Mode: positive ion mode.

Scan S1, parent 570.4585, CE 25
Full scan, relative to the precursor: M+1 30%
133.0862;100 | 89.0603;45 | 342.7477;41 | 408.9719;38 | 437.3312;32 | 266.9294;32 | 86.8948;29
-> Best ion formula, uncertain: C29H64NO9+. A better scan would help confirm this. Eluted at 23.2 min.

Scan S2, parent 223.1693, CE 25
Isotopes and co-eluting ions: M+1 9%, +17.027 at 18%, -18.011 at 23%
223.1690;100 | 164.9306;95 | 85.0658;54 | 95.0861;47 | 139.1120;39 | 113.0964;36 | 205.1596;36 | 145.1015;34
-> Composition C14H23O2+; not identified further. Eluted at 23.2 min.
Fragment ions: m/z 223.1690 C14H23O2+ precursor | m/z 205.1596 C14H21O+ (H2O lost) | m/z 145.1015 C11H13+ (C3H10O2 lost) | m/z 139.1120 C9H15O+ (C5H8O lost) | m/z 113.0964 C7H13O+ | m/z 95.0861 C7H11+ | m/z 85.0658 C5H9O+
Candidates for C14H22O2 [M+H]+, with the chance of each: 5-methyl-1-(3-methylcyclohex-3-en-1-yl)hexane-1,3-dione, CC1=CCCC(C(=O)CC(=O)CC(C)C)C1 (0.17) | 2-(2-cyclohept-4-en-1-ylethenoxy)oxane, C1=CCCC(C=COC2CCCCO2)CC1 (0.09) | 3a-methyl-2-(oxan-2-yl)-5,6,7,7a-tetrahydro-4H-1-benzofuran, CC12C=C(C3CCCCO3)OC1CCCC2 (0.09) | none of these (0.65)

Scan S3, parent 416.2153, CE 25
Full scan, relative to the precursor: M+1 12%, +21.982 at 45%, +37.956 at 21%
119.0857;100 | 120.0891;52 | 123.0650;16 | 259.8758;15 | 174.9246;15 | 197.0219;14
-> Best ion formula, uncertain: C24H31O6+. What was isolated is the M+1 isotope of that ion. Eluted at 23.2 min.

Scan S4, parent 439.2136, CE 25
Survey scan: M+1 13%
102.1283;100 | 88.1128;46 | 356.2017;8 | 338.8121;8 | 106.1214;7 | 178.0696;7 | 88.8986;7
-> Small ions: 102.1283 C6H16N+, 88.1128 C5H14N+. Eluted at 23.2 min.

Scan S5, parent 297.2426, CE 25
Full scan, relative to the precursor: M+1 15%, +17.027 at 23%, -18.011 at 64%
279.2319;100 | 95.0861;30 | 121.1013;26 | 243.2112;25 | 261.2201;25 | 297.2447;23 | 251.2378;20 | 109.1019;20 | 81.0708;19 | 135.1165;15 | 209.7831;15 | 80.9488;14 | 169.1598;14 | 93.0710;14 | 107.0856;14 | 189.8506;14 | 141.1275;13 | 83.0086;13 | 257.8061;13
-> Composition C18H33O3+; not identified further. Eluted at 23.2 min.
Fragment ions: m/z 297.2447 C18H33O3+ precursor | m/z 251.2378 C17H31O+ (CH2O2 lost) | m/z 243.2112 C18H27+ (3 H2O lost) | m/z 169.1598 C11H21O+ | m/z 141.1275 C9H17O+ | m/z 135.1165 C10H15+ | m/z 121.1013 C9H13+ | m/z 109.1019 C8H13+ | m/z 107.0856 C8H11+ | m/z 95.0861 C7H11+ | m/z 93.0710 C7H9+ | m/z 81.0708 C6H9+

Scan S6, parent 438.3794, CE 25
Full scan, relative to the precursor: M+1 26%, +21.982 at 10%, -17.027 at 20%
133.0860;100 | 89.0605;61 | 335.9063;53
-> Ion C23H52NO6+, likely [M+NH4]+ of C23H48O6; structure open. A better scan would help confirm this. Eluted at 23.2 min.
Candidates for C23H48O6 [M+NH4]+, with the chance of each: 2-[2-[2-[2-(2-tridecoxyethoxy)ethoxy]ethoxy]ethoxy]ethanol, CCCCCCCCCCCCCOCCOCCOCCOCCOCCO (0.34) | none of these (0.66)

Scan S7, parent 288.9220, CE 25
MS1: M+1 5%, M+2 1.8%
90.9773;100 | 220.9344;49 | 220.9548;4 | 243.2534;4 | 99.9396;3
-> Likely inorganic or metal-containing ion. Eluted at 23.2 min.

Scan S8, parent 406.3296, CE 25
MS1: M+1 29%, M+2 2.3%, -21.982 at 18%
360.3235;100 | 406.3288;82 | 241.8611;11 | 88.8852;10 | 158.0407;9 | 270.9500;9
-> Best ion formula, uncertain: C23H45NNaO3+. Eluted at 23.2 min.

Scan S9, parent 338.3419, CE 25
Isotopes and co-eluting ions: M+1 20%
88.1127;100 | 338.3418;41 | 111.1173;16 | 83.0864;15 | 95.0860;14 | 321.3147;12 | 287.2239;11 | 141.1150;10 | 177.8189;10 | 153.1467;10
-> Tentatively N-pentylheptadec-9-enamide, CCCCCCCC=CCCCCCCCC(=O)NCCCCC or a related isomer (C22H43NO, [M+H]+). Eluted at 23.2 min.
Fragment ions: m/z 338.3418 C22H44NO+ precursor | m/z 111.1173 C8H15+ | m/z 95.0860 C7H11+ | m/z 88.1127 C5H14N+ | m/z 83.0864 C6H11+
Candidates for C22H43NO [M+H]+, with the chance of each: N-pentylheptadec-9-enamide, CCCCCCCC=CCCCCCCCC(=O)NCCCCC (0.54) | none of these (0.46)

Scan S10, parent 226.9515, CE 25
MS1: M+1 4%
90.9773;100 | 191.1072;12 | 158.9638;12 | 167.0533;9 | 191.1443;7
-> Reads as salt cluster ion (C3HO4F3Na3+). Eluted at 23.2 min.

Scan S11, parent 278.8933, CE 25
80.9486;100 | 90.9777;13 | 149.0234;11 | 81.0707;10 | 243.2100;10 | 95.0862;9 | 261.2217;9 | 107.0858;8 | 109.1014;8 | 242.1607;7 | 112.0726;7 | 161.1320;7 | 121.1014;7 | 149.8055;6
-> Likely inorganic or metal-containing ion. A better scan would help confirm this. The spectrum may be mixed. Eluted at 23.3 min.

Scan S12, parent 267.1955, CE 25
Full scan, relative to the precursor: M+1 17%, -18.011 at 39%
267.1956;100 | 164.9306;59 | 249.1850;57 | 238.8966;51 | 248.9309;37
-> Best ion formula, uncertain: C16H27O3+. A better scan would help confirm this. Eluted at 23.3 min.

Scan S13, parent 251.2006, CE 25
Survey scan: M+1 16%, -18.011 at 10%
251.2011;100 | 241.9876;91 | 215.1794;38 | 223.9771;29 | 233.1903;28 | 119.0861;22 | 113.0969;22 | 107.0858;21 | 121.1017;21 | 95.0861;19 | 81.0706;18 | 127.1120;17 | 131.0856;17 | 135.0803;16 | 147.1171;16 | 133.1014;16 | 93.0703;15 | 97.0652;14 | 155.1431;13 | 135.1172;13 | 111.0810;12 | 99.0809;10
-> Composition C16H27O2+; not identified further. Eluted at 23.3 min.
Fragment ions: m/z 251.2011 C16H27O2+ precursor | m/z 233.1903 C16H25O+ (H2O lost) | m/z 155.1431 C10H19O+ (C6H8O lost) | m/z 147.1171 C11H15+ | m/z 135.1172 C10H15+ | m/z 135.0803 C9H11O+ | m/z 133.1014 C10H13+ | m/z 131.0856 C10H11+ | m/z 127.1120 C8H15O+ | m/z 121.1017 C9H13+ | m/z 119.0861 C9H11+ | m/z 113.0969 C7H13O+ | m/z 111.0810 C7H11O+ | m/z 107.0858 C8H11+ | m/z 99.0809 C6H11O+ | m/z 97.0652 C6H9O+ | m/z 95.0861 C7H11+ | m/z 93.0703 C7H9+ | m/z 81.0706 C6H9+

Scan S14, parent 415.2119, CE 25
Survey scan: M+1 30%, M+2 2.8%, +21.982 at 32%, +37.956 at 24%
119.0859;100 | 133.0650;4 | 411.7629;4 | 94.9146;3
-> Best ion formula, uncertain: C24H31O6+. Eluted at 23.3 min.
Fragment ions: m/z 119.0859 C9H11+
Candidates for C24H30O6 [M+H]+, with the chance of each: CCc1ccc(C2OC3COC(c4ccc(CC)cc4)OC3C(C(O)CO)O2)cc1 (0.24) | Dimethyldibenzylidene sorbitol, Cc1ccc(C2OC3COC(c4ccc(C)c(C)c4)OC3C(C(O)CO)O2)cc1C (0.10) | none of these (0.66)

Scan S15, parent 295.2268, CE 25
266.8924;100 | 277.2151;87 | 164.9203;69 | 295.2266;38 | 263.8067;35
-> Best ion formula, uncertain: C18H31O3+. Some main peaks are unassigned, so the spectrum may be mixed. The spectrum may be mixed. Eluted at 23.3 min.

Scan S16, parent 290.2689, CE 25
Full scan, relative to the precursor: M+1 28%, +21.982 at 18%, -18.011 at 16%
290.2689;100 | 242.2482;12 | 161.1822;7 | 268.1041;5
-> Best ion formula, uncertain: C16H36NO3+. Eluted at 23.3 min.

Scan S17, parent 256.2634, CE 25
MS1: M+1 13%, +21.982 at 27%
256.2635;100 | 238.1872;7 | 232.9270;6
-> Best ion formula, uncertain: C16H34NO+. A better scan would help confirm this. Eluted at 23.3 min.

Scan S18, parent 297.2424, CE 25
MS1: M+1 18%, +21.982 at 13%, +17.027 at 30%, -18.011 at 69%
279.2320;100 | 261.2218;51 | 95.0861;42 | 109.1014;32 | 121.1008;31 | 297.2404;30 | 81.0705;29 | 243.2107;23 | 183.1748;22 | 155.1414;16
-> Composition C18H33O3+; not identified further. Eluted at 23.3 min.
Fragment ions: m/z 297.2404 C18H33O3+ precursor | m/z 261.2218 C18H29O+ (2 H2O lost) | m/z 183.1748 C12H23O+ | m/z 121.1008 C9H13+ | m/z 109.1014 C8H13+ | m/z 95.0861 C7H11+ | m/z 81.0705 C6H9+

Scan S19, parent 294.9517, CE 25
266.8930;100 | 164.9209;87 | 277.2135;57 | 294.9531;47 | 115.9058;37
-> Likely inorganic or metal-containing ion. The spectrum may be mixed. Eluted at 23.3 min.

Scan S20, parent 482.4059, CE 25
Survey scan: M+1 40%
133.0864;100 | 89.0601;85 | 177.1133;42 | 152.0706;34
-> Composition C25H56NO7+; not identified further. A better scan would help confirm this. Eluted at 23.3 min.
Fragment ions: m/z 152.0706 C8H10NO2+

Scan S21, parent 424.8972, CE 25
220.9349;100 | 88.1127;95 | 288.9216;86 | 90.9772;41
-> Likely inorganic or metal-containing ion. The spectrum may be mixed. Eluted at 23.3 min.

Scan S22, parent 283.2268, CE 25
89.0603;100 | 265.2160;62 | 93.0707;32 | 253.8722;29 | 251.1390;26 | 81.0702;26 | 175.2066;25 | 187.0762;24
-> Best ion formula, uncertain: C17H31O3+. The spectrum may be mixed. Eluted at 23.3 min.

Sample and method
Mass spectrometer: Thermo Q Exactive Orbitrap
Sample metadata: method: positive ion mode; run type: pooled QC; material: Renal cancer cells (RCC4); sample source: Renal cancer cells (RCC4) Factor Value[Ion; chromatography: Reversed phase; ACQUITY UPLC CSH C18 (150 x 2.1mm,1.7um)
Study: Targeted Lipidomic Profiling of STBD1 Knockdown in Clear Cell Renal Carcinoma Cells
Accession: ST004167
